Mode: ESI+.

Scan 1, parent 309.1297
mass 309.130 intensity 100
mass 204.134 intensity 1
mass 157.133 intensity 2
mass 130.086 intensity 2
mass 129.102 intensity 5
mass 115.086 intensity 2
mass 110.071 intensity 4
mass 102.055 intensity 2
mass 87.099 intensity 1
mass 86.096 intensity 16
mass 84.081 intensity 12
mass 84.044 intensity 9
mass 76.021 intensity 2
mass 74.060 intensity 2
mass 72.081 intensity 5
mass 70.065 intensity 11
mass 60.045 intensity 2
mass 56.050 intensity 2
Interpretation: By mass alone: 157.133 C8H17N2O+, 130.086 C6H12NO2+, 129.102 C6H13N2O+, 115.086 C5H11N2O+, 110.071 C5H8N3+, 102.055 C4H8NO2+, 86.096 C5H12N+, 84.081 C5H10N+, 84.044 C4H6NO+, 74.060 C3H8NO+, 72.081 C4H10N+, 70.065 C4H8N+, 60.045 C2H6NO+, 56.050 C3H6N+. Tentative formulas, best first: C12H17N6O4+ (89% of fragment height). Retention 32 s.

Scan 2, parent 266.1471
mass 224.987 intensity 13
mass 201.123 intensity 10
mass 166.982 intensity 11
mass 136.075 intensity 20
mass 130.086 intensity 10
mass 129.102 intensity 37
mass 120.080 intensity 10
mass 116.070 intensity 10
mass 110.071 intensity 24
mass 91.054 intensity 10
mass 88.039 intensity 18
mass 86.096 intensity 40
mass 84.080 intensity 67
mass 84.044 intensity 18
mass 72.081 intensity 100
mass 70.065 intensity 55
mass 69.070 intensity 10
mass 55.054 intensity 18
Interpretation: By mass alone: 130.086 C6H12NO2+, 129.102 C6H13N2O+, 116.070 C5H10NO2+, 110.071 C5H8N3+, 88.039 C3H6NO2+, 86.096 C5H12N+, 84.080 C5H10N+, 84.044 C4H6NO+, 72.081 C4H10N+, 70.065 C4H8N+, 69.070 C5H9+, 55.054 C4H7+. Retention 46 s.

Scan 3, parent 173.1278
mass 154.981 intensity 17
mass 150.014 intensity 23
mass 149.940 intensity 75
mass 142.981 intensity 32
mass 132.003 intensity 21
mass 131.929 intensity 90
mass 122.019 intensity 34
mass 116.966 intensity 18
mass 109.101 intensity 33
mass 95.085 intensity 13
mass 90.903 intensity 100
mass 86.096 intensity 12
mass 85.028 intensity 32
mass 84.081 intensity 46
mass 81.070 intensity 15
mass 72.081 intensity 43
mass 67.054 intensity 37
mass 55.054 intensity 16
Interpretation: The ion is C8H17N2O2+. This scan alone may not settle the call. Much of the strong signal is not assigned to this ion. Retention 51 s.

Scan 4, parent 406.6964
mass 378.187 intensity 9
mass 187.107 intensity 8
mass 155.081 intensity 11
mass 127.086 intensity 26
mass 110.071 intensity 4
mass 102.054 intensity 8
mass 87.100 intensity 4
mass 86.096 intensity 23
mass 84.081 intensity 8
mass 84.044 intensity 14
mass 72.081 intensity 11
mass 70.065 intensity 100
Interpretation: By mass alone: 155.081 C7H11N2O2+, 127.086 C6H11N2O+, 102.054 C4H8NO2+, 86.096 C5H12N+, 84.081 C5H10N+, 84.044 C4H6NO+, 72.081 C4H10N+, 70.065 C4H8N+. Retention 51 s.

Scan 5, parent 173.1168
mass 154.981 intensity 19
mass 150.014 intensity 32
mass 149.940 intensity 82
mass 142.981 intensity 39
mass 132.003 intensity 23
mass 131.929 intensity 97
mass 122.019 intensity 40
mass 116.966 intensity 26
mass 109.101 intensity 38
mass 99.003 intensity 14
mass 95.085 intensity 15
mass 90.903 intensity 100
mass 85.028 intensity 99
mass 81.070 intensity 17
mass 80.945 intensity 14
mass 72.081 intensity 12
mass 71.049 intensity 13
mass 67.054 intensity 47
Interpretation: Neutral losses: CH2O2 + H2O to 109.101. By mass alone: 109.101 C8H13+, 95.085 C7H11+, 85.028 C4H5O2+, 81.070 C6H9+, 71.049 C4H7O+, 67.054 C5H7+. Retention 57 s.

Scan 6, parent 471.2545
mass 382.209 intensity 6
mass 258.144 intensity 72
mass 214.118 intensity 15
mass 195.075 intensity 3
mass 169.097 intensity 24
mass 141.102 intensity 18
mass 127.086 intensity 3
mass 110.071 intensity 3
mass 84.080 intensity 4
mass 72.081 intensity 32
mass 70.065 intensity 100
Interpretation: Tentative composition C20H35N6O7+. Retention 60 s.
Fragment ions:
  m/z 70.065 C4H8N+
  m/z 72.081 C4H10N+
  m/z 84.080 C5H10N+
  m/z 141.102 C7H13N2O+
  m/z 169.097 C8H13N2O2+
  m/z 214.118 C9H16N3O3+
  m/z 258.144 C11H20N3O4+

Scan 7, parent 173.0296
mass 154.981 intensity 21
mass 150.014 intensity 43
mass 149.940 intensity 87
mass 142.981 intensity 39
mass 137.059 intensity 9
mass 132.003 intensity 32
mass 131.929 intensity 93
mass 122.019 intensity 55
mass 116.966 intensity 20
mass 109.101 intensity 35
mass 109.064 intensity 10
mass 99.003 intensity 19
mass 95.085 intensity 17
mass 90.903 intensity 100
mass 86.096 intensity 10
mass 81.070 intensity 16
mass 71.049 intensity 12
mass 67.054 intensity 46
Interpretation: Not annotated. Retention 72 s.

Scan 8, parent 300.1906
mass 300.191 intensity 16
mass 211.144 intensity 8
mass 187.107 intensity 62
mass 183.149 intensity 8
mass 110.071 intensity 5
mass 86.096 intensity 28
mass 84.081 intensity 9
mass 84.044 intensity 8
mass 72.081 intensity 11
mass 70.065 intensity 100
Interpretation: Ion C14H26N3O4+, likely [M+H]+ of C14H25N3O4; structure open. Retention 98 s.
Structure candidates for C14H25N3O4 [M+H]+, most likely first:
  Ile-Pro-Ala, CCC(C)C(N)C(=O)N1CCCC1C(=O)NC(C)C(=O)O: 16%
  Leu-Pro-Ala, CC(C)CC(N)C(=O)N1CCCC1C(=O)NC(C)C(=O)O: 11%
  not listed: 73%
Fragment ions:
  m/z 70.065 C4H8N+
  m/z 72.081 C4H10N+
  m/z 84.044 C4H6NO+
  m/z 84.081 C5H10N+
  m/z 86.096 C5H12N+
  m/z 110.071 C5H8N3+
  m/z 183.149 C10H19N2O+
  m/z 187.107 C8H15N2O3+
  m/z 211.144 C11H19N2O2+ loss of C3H7NO2
  m/z 300.191 C14H26N3O4+ precursor

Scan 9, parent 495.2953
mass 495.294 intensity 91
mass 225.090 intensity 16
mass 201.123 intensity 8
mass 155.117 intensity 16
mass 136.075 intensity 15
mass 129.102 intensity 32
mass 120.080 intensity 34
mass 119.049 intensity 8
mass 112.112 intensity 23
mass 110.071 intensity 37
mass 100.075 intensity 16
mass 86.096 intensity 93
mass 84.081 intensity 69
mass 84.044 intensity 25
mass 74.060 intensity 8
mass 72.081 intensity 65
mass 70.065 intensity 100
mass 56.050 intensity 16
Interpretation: Ion C28H39N4O4+, likely [M+H]+ of C28H38N4O4; structure open. Retention 135 s.
Structure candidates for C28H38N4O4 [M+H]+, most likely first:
  O=C1CC2NCCCNCCCCN(CCCN1)C(=O)CCc1ccc(O)c(c1)Oc1ccc2cc1 (in silico): 17%
  not listed: 83%
Fragment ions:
  m/z 56.050 C3H6N+
  m/z 70.065 C4H8N+
  m/z 72.081 C4H10N+
  m/z 74.060 C3H8NO+
  m/z 84.044 C4H6NO+
  m/z 84.081 C5H10N+
  m/z 86.096 C5H12N+
  m/z 100.075 C5H10NO+
  m/z 110.071 C5H8N3+
  m/z 112.112 C7H14N+
  m/z 119.049 C8H7O+
  m/z 120.080 C8H10N+
  m/z 129.102 C6H13N2O+
  m/z 136.075 C8H10NO+
  m/z 155.117 C8H15N2O+
  m/z 201.123 C9H17N2O3+
  m/z 225.090 C15H13O2+
  m/z 495.294 C28H39N4O4+ precursor

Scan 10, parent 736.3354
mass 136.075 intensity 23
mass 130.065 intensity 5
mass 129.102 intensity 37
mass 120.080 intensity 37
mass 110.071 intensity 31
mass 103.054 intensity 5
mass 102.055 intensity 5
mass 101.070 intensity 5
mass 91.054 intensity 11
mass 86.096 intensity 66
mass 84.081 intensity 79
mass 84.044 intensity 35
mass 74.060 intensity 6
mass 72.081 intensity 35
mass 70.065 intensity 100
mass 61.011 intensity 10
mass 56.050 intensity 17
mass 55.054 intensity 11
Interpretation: By mass alone: 136.075 C8H10NO+, 130.065 C9H8N+, 129.102 C6H13N2O+, 120.080 C8H10N+, 110.071 C5H8N3+, 102.055 C4H8NO2+, 101.070 C4H9N2O+, 91.054 C7H7+, 86.096 C5H12N+, 84.081 C5H10N+, 84.044 C4H6NO+, 74.060 C3H8NO+, 72.081 C4H10N+, 70.065 C4H8N+, 56.050 C3H6N+, 55.054 C4H7+. Tentative formulas, best first: C46H46N3O6+ (97% of fragment height). Retention 159 s.

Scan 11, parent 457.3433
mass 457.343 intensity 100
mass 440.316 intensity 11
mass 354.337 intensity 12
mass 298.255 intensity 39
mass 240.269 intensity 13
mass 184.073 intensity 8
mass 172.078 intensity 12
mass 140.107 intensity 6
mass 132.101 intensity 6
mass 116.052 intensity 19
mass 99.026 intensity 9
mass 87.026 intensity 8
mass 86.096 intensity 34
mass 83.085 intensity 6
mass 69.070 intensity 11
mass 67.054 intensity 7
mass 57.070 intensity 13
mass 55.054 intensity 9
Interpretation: Ion C25H49N2O3S+, likely [M+H]+ of C25H48N2O3S; structure open. Class: Carboxylic acids and derivatives. Retention 204 s.
Fragment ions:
  m/z 55.054 C4H7+
  m/z 57.070 C4H9+
  m/z 67.054 C5H7+
  m/z 69.070 C5H9+
  m/z 83.085 C6H11+
  m/z 86.096 C5H12N+
  m/z 87.026 C4H7S+
  m/z 99.026 C5H7S+
  m/z 116.052 C5H10NS+
  m/z 132.101 C6H14NO2+
  m/z 140.107 C8H14NO+
  m/z 172.078 C8H14NOS+
  m/z 240.269 C16H34N+
  m/z 298.255 C18H36NS+
  m/z 354.337 C22H44NO2+
  m/z 440.316 C25H46NO3S+ loss of NH3
  m/z 457.343 C25H49N2O3S+ precursor

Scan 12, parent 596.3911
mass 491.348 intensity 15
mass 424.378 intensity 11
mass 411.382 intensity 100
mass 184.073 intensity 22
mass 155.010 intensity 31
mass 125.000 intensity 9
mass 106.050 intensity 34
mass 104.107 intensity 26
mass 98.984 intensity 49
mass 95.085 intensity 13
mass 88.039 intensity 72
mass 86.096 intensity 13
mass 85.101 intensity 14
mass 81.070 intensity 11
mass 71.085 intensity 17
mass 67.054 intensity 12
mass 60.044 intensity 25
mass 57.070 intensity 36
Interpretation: By mass alone: 106.050 C3H8NO3+, 104.107 C5H14NO+, 95.085 C7H11+, 88.039 C3H6NO2+, 86.096 C5H12N+, 85.101 C6H13+, 81.070 C6H9+, 71.085 C5H11+, 67.054 C5H7+, 60.044 C2H6NO+, 57.070 C4H9+. Tentative formulas, best first: C29H59NO9P+ (97% of fragment height). Retention 209 s.

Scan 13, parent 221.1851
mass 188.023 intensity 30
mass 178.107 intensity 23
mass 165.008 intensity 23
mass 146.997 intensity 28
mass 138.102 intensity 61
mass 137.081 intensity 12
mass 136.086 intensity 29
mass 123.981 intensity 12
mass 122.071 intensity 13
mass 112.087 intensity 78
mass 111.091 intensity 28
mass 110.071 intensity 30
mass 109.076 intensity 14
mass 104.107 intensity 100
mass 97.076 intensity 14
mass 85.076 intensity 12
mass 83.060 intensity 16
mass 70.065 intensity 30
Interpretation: By mass alone: 104.107 C5H14NO+. Retention 264 s.

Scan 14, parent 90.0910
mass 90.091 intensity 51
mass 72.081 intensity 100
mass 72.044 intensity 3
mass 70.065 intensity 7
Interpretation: Tentatively Dimethylethanolamine, CN(C)CCO or a related isomer (C4H11NO, [M+H]+). Class: Organonitrogen compounds. Retention 281 s.
Structure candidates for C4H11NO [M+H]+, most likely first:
  Dimethylethanolamine, CN(C)CCO: 45%
  not listed: 55%
Fragment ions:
  m/z 72.081 C4H10N+ loss of H2O
  m/z 90.091 C4H12NO+ precursor

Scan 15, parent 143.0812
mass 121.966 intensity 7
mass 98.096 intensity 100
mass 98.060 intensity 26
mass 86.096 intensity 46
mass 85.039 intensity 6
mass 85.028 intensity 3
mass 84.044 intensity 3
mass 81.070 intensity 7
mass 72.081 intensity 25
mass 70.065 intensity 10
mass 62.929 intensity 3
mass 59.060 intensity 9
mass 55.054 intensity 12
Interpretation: The ion is C6H11N2O2+. Much of the strong signal is not assigned to this ion. Retention 320 s.

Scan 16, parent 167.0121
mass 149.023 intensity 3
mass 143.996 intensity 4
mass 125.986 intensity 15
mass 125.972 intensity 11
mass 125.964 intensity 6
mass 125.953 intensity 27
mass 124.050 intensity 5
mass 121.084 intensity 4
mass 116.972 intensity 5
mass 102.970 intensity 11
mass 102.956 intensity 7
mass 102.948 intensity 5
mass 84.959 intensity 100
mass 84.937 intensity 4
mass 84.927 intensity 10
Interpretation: Likely inorganic or metal-containing ion. Retention 341 s.

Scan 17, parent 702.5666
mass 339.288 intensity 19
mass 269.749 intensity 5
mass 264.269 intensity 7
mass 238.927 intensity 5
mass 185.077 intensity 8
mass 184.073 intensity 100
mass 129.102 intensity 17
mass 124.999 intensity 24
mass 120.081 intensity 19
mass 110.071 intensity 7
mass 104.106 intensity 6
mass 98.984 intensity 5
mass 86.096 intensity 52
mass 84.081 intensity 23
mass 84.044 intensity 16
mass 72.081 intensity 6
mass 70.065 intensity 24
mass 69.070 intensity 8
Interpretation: By mass alone: 129.102 C6H13N2O+, 120.081 C8H10N+, 110.071 C5H8N3+, 104.106 C5H14NO+, 86.096 C5H12N+, 84.081 C5H10N+, 84.044 C4H6NO+, 72.081 C4H10N+, 70.065 C4H8N+, 69.070 C5H9+. Retention 343 s.

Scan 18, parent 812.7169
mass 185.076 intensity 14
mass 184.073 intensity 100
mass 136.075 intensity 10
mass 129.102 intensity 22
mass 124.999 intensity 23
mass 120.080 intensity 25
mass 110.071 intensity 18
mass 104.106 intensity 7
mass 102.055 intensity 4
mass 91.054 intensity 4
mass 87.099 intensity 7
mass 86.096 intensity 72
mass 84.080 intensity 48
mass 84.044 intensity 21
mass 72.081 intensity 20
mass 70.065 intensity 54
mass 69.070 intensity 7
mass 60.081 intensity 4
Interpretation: By mass alone: 136.075 C8H10NO+, 129.102 C6H13N2O+, 120.080 C8H10N+, 110.071 C5H8N3+, 104.106 C5H14NO+, 86.096 C5H12N+, 84.080 C5H10N+, 84.044 C4H6NO+, 72.081 C4H10N+, 70.065 C4H8N+, 69.070 C5H9+. Retention 346 s.

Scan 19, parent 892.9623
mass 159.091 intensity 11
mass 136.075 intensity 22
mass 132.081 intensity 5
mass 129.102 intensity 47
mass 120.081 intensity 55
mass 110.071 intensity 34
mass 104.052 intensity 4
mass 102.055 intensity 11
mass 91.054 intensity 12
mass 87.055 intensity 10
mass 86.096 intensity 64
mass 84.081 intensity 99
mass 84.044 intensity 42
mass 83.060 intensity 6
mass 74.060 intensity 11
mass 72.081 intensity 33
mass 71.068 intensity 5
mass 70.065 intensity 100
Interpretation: By mass alone: 159.091 C10H11N2+, 136.075 C8H10NO+, 129.102 C6H13N2O+, 120.081 C8H10N+, 110.071 C5H8N3+, 102.055 C4H8NO2+, 91.054 C7H7+, 87.055 C3H7N2O+, 86.096 C5H12N+, 84.081 C5H10N+, 84.044 C4H6NO+, 83.060 C4H7N2+, 74.060 C3H8NO+, 72.081 C4H10N+, 70.065 C4H8N+. Retention 353 s.

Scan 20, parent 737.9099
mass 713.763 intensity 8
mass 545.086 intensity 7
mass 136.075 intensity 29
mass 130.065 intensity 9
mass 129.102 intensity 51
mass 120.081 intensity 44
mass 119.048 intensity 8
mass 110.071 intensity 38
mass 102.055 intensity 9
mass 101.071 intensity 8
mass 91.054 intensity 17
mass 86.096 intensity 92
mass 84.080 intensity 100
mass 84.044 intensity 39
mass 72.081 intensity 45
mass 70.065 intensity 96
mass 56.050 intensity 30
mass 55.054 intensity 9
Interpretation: By mass alone: 136.075 C8H10NO+, 130.065 C9H8N+, 129.102 C6H13N2O+, 120.081 C8H10N+, 110.071 C5H8N3+, 102.055 C4H8NO2+, 101.071 C4H9N2O+, 91.054 C7H7+, 86.096 C5H12N+, 84.080 C5H10N+, 84.044 C4H6NO+, 72.081 C4H10N+, 70.065 C4H8N+, 56.050 C3H6N+, 55.054 C4H7+. Retention 358 s.

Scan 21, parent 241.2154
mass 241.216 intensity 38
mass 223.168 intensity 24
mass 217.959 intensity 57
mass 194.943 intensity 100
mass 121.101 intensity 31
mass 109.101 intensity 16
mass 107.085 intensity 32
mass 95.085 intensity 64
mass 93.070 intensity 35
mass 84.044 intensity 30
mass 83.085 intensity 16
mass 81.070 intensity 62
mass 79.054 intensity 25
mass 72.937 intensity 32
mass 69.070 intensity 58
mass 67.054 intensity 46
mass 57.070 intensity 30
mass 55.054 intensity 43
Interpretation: Ion C15H29O2+, likely [M+H]+ of C15H28O2; structure open. Retention 401 s.
Fragment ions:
  m/z 55.054 C4H7+
  m/z 57.070 C4H9+
  m/z 67.054 C5H7+
  m/z 69.070 C5H9+
  m/z 79.054 C6H7+
  m/z 81.070 C6H9+
  m/z 83.085 C6H11+
  m/z 93.070 C7H9+
  m/z 95.085 C7H11+
  m/z 107.085 C8H11+
  m/z 109.101 C8H13+
  m/z 121.101 C9H13+
  m/z 241.216 C15H29O2+ precursor

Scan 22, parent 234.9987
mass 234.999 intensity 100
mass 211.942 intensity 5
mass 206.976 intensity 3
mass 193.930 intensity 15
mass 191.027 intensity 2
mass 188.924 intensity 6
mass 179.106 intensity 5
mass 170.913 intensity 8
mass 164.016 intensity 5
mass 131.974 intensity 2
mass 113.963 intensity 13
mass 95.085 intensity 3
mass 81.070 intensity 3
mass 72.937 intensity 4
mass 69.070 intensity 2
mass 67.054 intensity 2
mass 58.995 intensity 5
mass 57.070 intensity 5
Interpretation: Ion C10H7N2OS2+, likely [M+H]+ of C10H6N2OS2; structure open. Retention 404 s.

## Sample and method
MS platform: Q Exactive
Preparation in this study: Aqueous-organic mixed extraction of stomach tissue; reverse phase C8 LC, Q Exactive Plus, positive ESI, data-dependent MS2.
This injection: method: C8 reverse phase, positive ESI, Q Exactive Plus, ddMS2; run type: pooled QC
Title: Mice GIMap Stomach Positive
